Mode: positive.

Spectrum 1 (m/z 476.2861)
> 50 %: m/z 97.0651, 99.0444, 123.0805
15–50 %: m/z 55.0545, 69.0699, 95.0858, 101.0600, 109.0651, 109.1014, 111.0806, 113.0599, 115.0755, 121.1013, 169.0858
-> Assigned ions: 113.0599 C6H9O2+, 99.0444 C5H7O2+, 97.0651 C6H9O+. Tentative composition C23H42NO9+. Confidence 0.55. Elutes at 10.8 min.

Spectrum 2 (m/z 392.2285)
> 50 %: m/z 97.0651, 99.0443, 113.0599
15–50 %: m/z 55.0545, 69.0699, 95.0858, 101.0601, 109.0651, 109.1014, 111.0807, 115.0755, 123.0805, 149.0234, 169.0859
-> Fragment formulas: 115.0755 C6H11O2+, 113.0599 C6H9O2+, 109.0651 C7H9O+, 101.0601 C5H9O2+, 99.0443 C5H7O2+, 97.0651 C6H9O+. Tentative composition C18H34NO8+. Confidence 0.64. Elutes at 10.9 min.

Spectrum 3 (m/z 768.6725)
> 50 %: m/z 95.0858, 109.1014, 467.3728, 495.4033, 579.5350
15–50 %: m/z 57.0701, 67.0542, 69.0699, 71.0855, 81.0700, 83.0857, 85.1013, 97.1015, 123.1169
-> Tentative composition C46H90NO7+. Elutes at 11.0 min.

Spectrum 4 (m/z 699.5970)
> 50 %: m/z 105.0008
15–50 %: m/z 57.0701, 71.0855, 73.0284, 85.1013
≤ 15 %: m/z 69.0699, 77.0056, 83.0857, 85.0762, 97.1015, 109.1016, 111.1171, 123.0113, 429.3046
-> Likely formula C42H82O5S ([M+H]+, ion C42H83O5S+). Confidence 0.70. Elutes at 11.0 min.
Possible structures for C42H82O5S [M+H]+ (probability): octadecyl 3-(3-octadecoxy-3-oxopropyl)sulfinylpropanoate, CCCCCCCCCCCCCCCCCCOC(=O)CCS(=O)CCC(=O)OCCCCCCCCCCCCCCCCCC (26%); something else (74%)

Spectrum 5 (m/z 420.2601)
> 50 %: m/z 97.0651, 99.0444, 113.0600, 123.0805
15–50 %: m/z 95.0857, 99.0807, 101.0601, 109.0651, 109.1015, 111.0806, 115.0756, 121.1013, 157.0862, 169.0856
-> Likely formula C20H34O8 ([M+NH4]+, ion C20H38NO8+). A better scan would help confirm this. Confidence 0.81. Elutes at 11.1 min.

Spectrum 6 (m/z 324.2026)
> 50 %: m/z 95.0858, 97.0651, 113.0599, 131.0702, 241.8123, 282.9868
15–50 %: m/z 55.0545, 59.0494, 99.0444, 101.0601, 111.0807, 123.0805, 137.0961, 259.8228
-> Main product ions: 131.0702 C6H11O3+, 97.0651 C6H9O+, 95.0858 C7H11+. Likely formula C14H26O7 ([M+NH4]+, ion C14H30NO7+). Confidence 0.89. Elutes at 11.2 min.

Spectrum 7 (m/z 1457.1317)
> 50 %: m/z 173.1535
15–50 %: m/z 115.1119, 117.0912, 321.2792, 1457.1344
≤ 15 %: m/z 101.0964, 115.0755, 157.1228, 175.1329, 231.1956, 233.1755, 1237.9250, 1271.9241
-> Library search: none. Formula: undetermined. Small ions: 117.0912 C6H13O2+, 101.0964 C6H13O+. Elutes at 11.3 min.

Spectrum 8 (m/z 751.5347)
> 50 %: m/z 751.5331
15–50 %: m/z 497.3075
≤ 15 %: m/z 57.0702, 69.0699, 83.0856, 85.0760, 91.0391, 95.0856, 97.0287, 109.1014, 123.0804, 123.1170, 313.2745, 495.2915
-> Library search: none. Formula candidates: C41H76NaO10+ (95% of fragment height). Small ions: 109.1014 C8H13+, 97.0287 C5H5O2+, 95.0856 C7H11+, 91.0391 C3H7O3+, 85.0760 C4H9N2+, 83.0856 C6H11+, 69.0699 C5H9+, 57.0702 C4H9+. Elutes at 11.4 min.

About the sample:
Source given for the study: environmental samples
Mass spectrometer: Q Exactive
This injection: setting: pier surface seawater; extract: solid phase extraction (PPL); material: surface seawater dissolved organic matter; method: positive mode, MS2 DDA, Q Exactive
Data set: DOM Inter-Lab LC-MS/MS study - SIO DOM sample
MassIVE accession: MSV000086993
